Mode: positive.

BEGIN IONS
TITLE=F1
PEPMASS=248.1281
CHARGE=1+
64.9776 5
67.0648 6
77.9398 5
90.9507 5
90.9767 7
91.8918 8
108.9643 5
123.1169 5 C9H15+
124.0870 43
125.0905 6
189.8846 6
202.1229 100 C13H16NO+ loss of CH2O2
203.1264 16
220.9437 7
224.9270 12
248.1283 6 C14H18NO3+ precursor
END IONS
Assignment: Ion C14H18NO3+, likely [M+H]+ of C14H17NO3; structure open. Class: Carboxylic acids and derivatives. This scan alone may not settle the call. Estimated probability 0.91. Observed at 3.6 min.
Possible structures for C14H17NO3 [M+H]+ (probability): 2-(4-oxopent-2-en-2-ylamino)-3-phenylpropanoic acid, CC(=O)C=C(C)NC(Cc1ccccc1)C(=O)O 0.39 | other 0.61

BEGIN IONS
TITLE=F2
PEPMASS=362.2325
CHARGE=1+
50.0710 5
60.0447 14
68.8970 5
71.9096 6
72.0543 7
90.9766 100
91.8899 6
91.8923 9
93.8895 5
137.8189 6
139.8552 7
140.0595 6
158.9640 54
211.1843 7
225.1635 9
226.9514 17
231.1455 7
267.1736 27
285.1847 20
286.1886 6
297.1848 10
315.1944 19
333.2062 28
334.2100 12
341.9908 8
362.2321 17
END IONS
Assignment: Tentative composition C21H32NO4+. Some main peaks are unassigned, so the spectrum may be mixed. Observed at 3.0 min.

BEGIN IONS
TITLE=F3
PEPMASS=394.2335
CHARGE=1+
62.0128 4
64.9065 4
70.9144 5
72.0810 8 C4H10N+
86.0965 34 C5H12N+
87.0441 7 C4H7O2+
89.0598 13
91.8913 11
120.0808 18 C8H10N+
136.0759 100 C8H10NO+
137.0792 6
157.8064 6
235.1439 11 C13H19N2O2+
249.1592 50 C14H21N2O2+
250.1628 9
277.1177 6 C14H17N2O4+
277.1538 12 C15H21N2O3+
286.7678 6
292.8154 5
310.2266 6
END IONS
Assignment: Tentatively Tyr-Leu-Val, CC(C)CC(NC(=O)C(N)Cc1ccc(O)cc1)C(=O)NC(C(=O)O)C(C)C or a related isomer (C20H31N3O5, [M+H]+). Class: Carboxylic acids and derivatives. Estimated probability 0.52. Observed at 2.6 min.
Possible structures for C20H31N3O5 [M+H]+ (probability): Tyr-Leu-Val, CC(C)CC(NC(=O)C(N)Cc1ccc(O)cc1)C(=O)NC(C(=O)O)C(C)C 0.35 | Tyr-Ile-Val, CCC(C)C(NC(=O)C(N)Cc1ccc(O)cc1)C(=O)NC(C(=O)O)C(C)C 0.05 | Tyr-Val-Leu, CC(C)CC(NC(=O)C(NC(=O)C(N)Cc1ccc(O)cc1)C(C)C)C(=O)O 0.04 | other 0.56

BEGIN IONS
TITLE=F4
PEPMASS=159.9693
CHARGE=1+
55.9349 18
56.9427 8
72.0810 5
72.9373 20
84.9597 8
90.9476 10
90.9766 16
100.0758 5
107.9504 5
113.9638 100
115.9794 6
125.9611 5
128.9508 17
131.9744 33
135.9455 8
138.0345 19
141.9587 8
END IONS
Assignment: Likely inorganic or metal-containing ion. Estimated probability 0.80. Observed at 3.2 min.

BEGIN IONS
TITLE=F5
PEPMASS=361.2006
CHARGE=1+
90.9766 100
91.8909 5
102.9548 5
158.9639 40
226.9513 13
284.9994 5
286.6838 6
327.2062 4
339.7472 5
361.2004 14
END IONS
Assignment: Composition C21H29O5+; not identified further. This scan alone may not settle the call. Some main peaks are unassigned, so the spectrum may be mixed. Observed at 3.4 min.

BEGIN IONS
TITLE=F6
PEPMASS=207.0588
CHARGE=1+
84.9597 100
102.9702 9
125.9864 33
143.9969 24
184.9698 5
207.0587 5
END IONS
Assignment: Likely calcium adduct ion: CaC6H16N2OCl+. Estimated probability 0.67. Observed at 2.9 min.

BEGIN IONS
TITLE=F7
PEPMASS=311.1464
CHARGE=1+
60.0812 9
81.0700 4 C6H9+
85.0284 100 C4H5O2+
90.9767 8
109.1013 8 C8H13+
123.0417 19 C5H8NaO2+
123.1170 4 C9H15+
133.1016 4 C10H13+
137.0576 8 C6H10NaO2+
151.1121 8 C10H15O+
156.0113 14
156.0769 16
181.0835 13 C8H14NaO3+
248.9009 8
253.1434 6 C14H21O4+ loss of H3NaO2
311.1470 7 C14H24NaO6+ precursor
END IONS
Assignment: Tentative composition C14H24NaO6+. The call may need more than this one scan. Estimated probability 0.68. Observed at 3.5 min.

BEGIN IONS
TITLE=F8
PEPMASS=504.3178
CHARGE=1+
70.0654 71 C4H8N+
72.0809 34 C4H10N+
72.8976 8
86.0965 21 C5H12N+
91.8903 15
102.0549 20 C4H8NO2+
124.8629 8
129.1025 34 C6H13N2O+
130.0652 19 C9H8N+
143.1181 100 C7H15N2O+
144.1213 15
147.0762 8 C5H11N2O3+
159.0917 8 C10H11N2+
171.1129 53 C8H15N2O2+
174.8079 9
188.0704 39 C11H10NO2+
189.0741 8
192.7706 8
193.8909 9
197.1291 9 C10H17N2O2+
205.0971 32 C11H13N2O2+
212.0342 8
263.1385 39 C14H19N2O3+
264.1422 13
270.1236 16 C15H16N3O2+
272.2291 8
300.1548 11 C13H22N3O5+
316.1278 36
END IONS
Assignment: Tentative composition C26H42N5O5+. Estimated probability 0.54. Observed at 2.7 min.

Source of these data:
Organism: Homo sapiens
Instrument: Q Exactive
Study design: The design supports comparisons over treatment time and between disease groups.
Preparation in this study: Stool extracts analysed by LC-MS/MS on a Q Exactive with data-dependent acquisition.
Run details: material: feces; time: week 0; clinical group: Crohn's disease
Data set: Untargeted Metabolomics Samples UCSD
Tags: untargeted metabolomics, LCMS
